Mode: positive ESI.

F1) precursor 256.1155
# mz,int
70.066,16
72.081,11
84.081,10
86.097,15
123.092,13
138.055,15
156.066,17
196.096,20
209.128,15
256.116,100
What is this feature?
Tentative composition C10H19NNaO5+. Another ion of the same compound would help confirm this. Elutes at 0.6 min.
Peaks: 256.116 precursor; 196.096 C10H14NO3+ (loss of H5NaO2); 156.066 C7H10NO3+ (loss of C3H9NaO2); 138.055 C7H8NO2+ (loss of C3H11NaO3); 86.097 C5H12N+ (loss of C5H7NaO5); 84.081 C5H10N+ (loss of C5H9NaO5); 72.081 C4H10N+ (loss of C6H9NaO5); 70.066 C4H8N+ (loss of C6H11NaO5)

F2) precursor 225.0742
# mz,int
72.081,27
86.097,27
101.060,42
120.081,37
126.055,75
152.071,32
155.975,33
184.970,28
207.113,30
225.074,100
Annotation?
Fragments with one fitting formula: 120.081 C8H10N+, 72.081 C4H10N+. Elutes at 0.7 min.

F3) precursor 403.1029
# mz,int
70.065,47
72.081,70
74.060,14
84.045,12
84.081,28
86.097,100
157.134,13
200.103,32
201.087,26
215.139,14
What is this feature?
Fragments with one fitting formula: 86.097 C5H12N+, 84.081 C5H10N+, 84.045 C4H6NO+, 74.060 C3H8NO+, 72.081 C4H10N+, 70.065 C4H8N+. Elutes at 0.8 min.

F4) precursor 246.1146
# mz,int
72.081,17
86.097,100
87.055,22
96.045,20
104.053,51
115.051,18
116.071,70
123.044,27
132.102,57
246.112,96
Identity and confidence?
Fragments with one fitting formula: 116.071 C5H10NO2+, 86.097 C5H12N+, 72.081 C4H10N+. Candidate ion formulas, none certain: C11H20NO3S+ (76% of fragment height). Elutes at 0.8 min.

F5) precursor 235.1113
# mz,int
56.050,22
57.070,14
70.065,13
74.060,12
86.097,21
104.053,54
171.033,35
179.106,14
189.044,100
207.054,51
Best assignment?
Tentative composition C9H19N2O3S+. Elutes at 0.9 min.

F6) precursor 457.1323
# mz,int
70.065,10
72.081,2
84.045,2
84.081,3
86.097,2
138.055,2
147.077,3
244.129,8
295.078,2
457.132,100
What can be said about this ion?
Losses from the precursor: C6H10O5 to 295.078. Fragments with one fitting formula: 86.097 C5H12N+, 84.081 C5H10N+, 84.045 C4H6NO+, 72.081 C4H10N+, 70.065 C4H8N+. Elutes at 0.9 min.

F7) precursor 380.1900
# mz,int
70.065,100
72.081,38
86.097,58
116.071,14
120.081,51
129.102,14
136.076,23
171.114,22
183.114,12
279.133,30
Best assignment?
Fragments with one fitting formula: 120.081 C8H10N+, 116.071 C5H10NO2+, 86.097 C5H12N+, 72.081 C4H10N+, 70.065 C4H8N+. Elutes at 0.9 min.

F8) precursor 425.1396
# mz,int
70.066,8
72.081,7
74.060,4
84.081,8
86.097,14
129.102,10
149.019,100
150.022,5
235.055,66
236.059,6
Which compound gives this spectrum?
Fragments with one fitting formula: 86.097 C5H12N+, 84.081 C5H10N+, 72.081 C4H10N+, 70.066 C4H8N+. Candidate ion formulas, none certain: C15H25N2O12+ (87% of fragment height). Elutes at 1.7 min.

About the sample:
Organism: Rattus norvegicus
Acquired on: Q Exactive
Sample: material: feces
Project: ONR RatStudy
